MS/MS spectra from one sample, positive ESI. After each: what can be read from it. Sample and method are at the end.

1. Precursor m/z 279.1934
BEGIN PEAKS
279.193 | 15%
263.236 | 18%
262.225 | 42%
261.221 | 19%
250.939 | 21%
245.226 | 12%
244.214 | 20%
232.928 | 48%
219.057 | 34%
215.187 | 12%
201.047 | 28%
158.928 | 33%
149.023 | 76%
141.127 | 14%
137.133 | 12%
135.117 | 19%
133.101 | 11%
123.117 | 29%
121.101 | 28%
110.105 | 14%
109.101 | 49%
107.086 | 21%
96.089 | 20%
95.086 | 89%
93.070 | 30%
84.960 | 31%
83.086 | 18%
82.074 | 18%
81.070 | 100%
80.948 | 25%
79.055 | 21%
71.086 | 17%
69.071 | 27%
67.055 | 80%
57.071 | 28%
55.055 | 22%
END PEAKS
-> Ion formula probably C15H28NaO3+. Confidence 0.55. The spectrum may be mixed. It comes off at 7.7 min. Energy setting: 40.
Assigned peaks: 55.055 C4H7+ | 57.071 C4H9+ | 67.055 C5H7+ | 69.071 C5H9+ | 71.086 C5H11+ | 79.055 C6H7+ | 81.070 C6H9+ | 83.086 C6H11+ | 93.070 C7H9+ | 95.086 C7H11+ | 107.086 C8H11+ | 109.101 C8H13+ | 121.101 C9H13+ | 123.117 C9H15+ | 133.101 C10H13+ | 135.117 C10H15+ | 137.133 C10H17+ | 141.127 C9H17O+ | 279.193 C15H28NaO3+ (precursor)

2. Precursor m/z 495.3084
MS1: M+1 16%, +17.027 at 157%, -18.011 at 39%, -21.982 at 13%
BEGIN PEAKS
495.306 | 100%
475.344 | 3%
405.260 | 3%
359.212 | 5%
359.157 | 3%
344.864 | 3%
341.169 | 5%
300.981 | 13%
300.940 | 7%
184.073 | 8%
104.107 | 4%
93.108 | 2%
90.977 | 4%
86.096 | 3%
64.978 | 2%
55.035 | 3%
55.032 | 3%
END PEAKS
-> Low-mass fragments fit 104.107 C5H14NO+, 86.096 C5H12N+. Possible markers: 104.107 (choline). It comes off at 7.7 min. Energy setting: 40.

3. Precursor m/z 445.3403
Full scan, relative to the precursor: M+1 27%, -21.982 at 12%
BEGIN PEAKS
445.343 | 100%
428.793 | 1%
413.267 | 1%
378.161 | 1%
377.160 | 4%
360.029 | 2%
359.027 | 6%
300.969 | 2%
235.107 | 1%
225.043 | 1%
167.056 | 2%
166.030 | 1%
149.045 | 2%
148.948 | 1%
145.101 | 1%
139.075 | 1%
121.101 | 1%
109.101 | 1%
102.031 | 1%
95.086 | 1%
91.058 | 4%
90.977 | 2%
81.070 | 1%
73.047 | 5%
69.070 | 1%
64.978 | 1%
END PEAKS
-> Likely siloxane background ion. Confidence 0.95. It comes off at 7.6 min. Energy setting: 40.

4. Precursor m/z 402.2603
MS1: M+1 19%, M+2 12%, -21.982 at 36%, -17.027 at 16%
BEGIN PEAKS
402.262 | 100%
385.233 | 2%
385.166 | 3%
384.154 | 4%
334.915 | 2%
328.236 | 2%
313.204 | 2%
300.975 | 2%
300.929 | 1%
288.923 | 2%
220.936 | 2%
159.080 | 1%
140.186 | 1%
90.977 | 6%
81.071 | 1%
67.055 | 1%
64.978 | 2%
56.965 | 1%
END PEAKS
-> Low-mass fragments fit 81.071 C6H9+, 67.055 C5H7+. It comes off at 7.6 min. Energy setting: 40.

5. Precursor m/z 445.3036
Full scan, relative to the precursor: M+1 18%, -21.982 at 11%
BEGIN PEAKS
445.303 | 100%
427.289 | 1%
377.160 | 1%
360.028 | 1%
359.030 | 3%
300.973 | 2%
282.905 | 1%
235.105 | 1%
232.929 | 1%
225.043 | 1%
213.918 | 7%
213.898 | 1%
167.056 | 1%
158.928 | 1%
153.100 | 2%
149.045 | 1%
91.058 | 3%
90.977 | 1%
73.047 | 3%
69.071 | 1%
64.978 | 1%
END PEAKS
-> Low-mass fragments fit 149.045 C5H9O5+, 69.071 C5H9+. It comes off at 7.8 min. Energy setting: 40.

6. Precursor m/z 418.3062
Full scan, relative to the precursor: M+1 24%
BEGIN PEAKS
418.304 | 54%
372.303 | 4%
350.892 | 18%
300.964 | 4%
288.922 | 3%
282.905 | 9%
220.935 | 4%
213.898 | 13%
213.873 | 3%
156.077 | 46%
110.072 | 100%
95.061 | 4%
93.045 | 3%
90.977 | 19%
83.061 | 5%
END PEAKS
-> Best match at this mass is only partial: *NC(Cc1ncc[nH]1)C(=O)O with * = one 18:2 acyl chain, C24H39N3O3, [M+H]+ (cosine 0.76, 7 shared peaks). Candidate ion formulas, none certain: C24H40N3O3+ (score 0.93, explains 46%). Top candidate: [M+H]+ of C24H39N3O3. If C24H40N3O3+: peaks explained: 372.303 C23H38N3O+, 156.077 C6H10N3O2+, 110.072 C5H8N3+, 95.061 C5H7N2+, 83.061 C4H7N2+. It comes off at 7.8 min. Energy setting: 40.

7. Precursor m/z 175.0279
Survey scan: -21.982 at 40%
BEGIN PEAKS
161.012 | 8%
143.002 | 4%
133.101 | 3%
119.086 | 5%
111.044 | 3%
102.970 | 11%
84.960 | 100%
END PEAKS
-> Likely inorganic or metal-containing ion. Confidence 0.80. It comes off at 7.6 min. Energy setting: 40.

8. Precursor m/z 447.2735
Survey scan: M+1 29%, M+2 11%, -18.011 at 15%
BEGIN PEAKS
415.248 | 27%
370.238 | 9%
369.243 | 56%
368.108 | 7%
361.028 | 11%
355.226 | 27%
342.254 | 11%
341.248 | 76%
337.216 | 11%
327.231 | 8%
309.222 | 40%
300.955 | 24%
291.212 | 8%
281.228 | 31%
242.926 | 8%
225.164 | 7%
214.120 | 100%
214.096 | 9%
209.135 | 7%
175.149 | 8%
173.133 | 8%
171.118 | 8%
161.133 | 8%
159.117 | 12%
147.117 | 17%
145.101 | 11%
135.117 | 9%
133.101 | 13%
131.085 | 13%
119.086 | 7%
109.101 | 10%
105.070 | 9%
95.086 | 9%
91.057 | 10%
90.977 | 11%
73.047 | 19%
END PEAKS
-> Neutral losses: CH4O to 415.248. Low-mass fragments fit 173.133 C13H17+, 161.133 C12H17+, 159.117 C12H15+, 135.117 C10H15+, 133.101 C10H13+, 131.085 C10H11+, 119.086 C9H11+, 109.101 C8H13+, 105.070 C8H9+, 95.086 C7H11+. It comes off at 7.5 min. Energy setting: 40.

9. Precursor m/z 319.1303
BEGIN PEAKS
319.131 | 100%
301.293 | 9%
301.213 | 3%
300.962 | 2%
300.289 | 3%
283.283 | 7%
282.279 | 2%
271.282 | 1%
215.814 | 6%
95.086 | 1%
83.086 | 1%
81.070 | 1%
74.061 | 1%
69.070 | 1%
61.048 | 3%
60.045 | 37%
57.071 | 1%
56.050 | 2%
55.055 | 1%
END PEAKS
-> The ion is C19H20NaO3+. This ion alone may not settle the call. The spectrum may be mixed. It comes off at 7.6 min. Energy setting: 40.

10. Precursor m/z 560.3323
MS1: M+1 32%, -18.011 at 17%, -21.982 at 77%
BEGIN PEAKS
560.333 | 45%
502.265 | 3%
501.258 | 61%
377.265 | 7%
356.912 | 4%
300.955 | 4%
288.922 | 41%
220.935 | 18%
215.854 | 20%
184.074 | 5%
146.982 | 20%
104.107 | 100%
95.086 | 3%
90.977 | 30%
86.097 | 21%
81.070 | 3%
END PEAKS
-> A weak lead: LPC 18:1;O, C26H52NO8P, [M+Na]+. Confidence 0.61. It comes off at 7.7 min. Energy setting: 40.
Assigned peaks: 86.097 C5H12N+ | 104.107 C5H14NO+ | 146.982 C2H5NaO4P+ | 501.258 C23H43NaO8P+ (C3H9N lost) | 560.333 C26H52NNaO8P+ (precursor)

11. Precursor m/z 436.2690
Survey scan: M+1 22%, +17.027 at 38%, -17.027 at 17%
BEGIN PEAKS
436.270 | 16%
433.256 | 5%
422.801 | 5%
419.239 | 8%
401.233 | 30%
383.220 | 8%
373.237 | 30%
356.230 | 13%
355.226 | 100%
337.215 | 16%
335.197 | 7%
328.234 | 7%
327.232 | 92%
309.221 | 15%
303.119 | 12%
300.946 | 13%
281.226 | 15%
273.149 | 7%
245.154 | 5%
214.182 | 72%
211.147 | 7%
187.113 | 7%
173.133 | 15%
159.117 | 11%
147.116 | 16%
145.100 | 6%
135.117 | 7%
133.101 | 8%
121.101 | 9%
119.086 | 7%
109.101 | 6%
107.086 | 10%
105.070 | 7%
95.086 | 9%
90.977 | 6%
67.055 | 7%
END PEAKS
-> The ion is C24H38NO6+. Confidence 1.00. It comes off at 7.5 min. Energy setting: 40.
Assigned peaks: 67.055 C5H7+ | 95.086 C7H11+ | 105.070 C8H9+ | 107.086 C8H11+ | 109.101 C8H13+ | 119.086 C9H11+ | 121.101 C9H13+ | 133.101 C10H13+ | 135.117 C10H15+ | 147.116 C11H15+ | 159.117 C12H15+ | 173.133 C13H17+ | 187.113 C13H15O+ | 214.182 C12H24NO2+ | 245.154 C16H21O2+ | 273.149 C17H21O3+ | 281.226 C21H29+ | 309.221 C22H29O+ | 327.232 C22H31O2+ | 373.237 C23H33O4+ (CH5NO2 lost) | 401.233 C24H33O5+ (H2O + NH3 lost) | 436.270 C24H38NO6+ (precursor)

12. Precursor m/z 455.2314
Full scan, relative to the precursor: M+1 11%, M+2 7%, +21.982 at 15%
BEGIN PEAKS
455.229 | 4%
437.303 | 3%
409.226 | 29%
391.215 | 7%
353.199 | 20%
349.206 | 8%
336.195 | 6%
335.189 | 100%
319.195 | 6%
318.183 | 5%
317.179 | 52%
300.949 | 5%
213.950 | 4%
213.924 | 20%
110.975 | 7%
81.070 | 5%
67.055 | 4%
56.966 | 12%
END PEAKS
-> Candidate ion formulas, none certain: C20H39O9S+ (score 0.13, explains 74%). It comes off at 7.5 min. Energy setting: 40.

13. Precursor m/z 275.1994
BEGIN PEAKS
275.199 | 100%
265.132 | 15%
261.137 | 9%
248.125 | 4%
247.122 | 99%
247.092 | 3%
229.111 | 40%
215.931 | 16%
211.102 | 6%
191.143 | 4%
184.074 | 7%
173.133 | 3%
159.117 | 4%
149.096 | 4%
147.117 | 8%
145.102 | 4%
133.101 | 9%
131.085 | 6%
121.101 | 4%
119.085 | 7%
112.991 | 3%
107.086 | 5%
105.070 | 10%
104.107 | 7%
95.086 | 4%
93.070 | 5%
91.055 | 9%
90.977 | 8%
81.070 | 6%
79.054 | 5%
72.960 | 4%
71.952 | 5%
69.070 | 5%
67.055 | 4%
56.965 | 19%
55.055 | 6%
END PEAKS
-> Low-mass fragments fit 147.117 C11H15+, 133.101 C10H13+, 131.085 C10H11+, 107.086 C8H11+, 105.070 C8H9+, 93.070 C7H9+, 91.055 C7H7+, 81.070 C6H9+, 69.070 C5H9+, 55.055 C4H7+. The spectrum may be mixed. It comes off at 7.6 min. Energy setting: 40.

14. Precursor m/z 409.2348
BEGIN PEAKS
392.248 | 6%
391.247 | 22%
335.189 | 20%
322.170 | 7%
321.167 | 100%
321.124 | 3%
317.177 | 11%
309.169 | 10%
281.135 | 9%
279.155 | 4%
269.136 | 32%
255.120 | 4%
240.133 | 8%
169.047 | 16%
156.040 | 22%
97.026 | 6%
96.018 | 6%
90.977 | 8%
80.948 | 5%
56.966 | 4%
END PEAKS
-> The ion is C24H34NaO4+. This ion alone may not settle the call. The spectrum may be mixed. It comes off at 7.5 min. Energy setting: 40.

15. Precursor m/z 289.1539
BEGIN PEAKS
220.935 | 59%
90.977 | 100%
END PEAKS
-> Ion formula probably C12H27NaO4P+. A better scan would help confirm this. Much of the strong signal is not assigned to this ion. The spectrum may be mixed. It comes off at 7.6 min. Energy setting: 40.

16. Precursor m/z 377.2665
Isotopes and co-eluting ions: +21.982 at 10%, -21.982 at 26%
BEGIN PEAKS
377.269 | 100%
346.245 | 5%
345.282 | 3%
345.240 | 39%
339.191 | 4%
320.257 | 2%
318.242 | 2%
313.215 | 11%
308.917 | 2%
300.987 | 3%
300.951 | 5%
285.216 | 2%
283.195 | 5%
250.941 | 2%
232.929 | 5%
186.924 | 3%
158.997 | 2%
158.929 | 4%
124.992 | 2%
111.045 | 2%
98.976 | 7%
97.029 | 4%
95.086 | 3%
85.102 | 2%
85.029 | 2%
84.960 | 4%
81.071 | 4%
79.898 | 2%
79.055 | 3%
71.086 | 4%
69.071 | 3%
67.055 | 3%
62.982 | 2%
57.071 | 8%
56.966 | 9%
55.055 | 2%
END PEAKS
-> Ion formula probably C21H38NaO4+. Confidence 0.68. It comes off at 7.7 min. Energy setting: 40.
Assigned peaks: 55.055 C4H7+ | 57.071 C4H9+ | 67.055 C5H7+ | 69.071 C5H9+ | 71.086 C5H11+ | 79.055 C6H7+ | 81.071 C6H9+ | 85.029 C4H5O2+ | 85.102 C6H13+ | 95.086 C7H11+ | 97.029 C5H5O2+ | 111.045 C6H7O2+ | 345.240 C20H34NaO3+ (CH4O lost) | 377.269 C21H38NaO4+ (precursor)

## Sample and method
Organism: Triticum aestivum
Mass spectrometer: Thermo Q Exactive HF-X Orbitrap
Strain: Zhoumai 22
Extract: 80% methanol
Method: positive polarity, C18
Material: grain
This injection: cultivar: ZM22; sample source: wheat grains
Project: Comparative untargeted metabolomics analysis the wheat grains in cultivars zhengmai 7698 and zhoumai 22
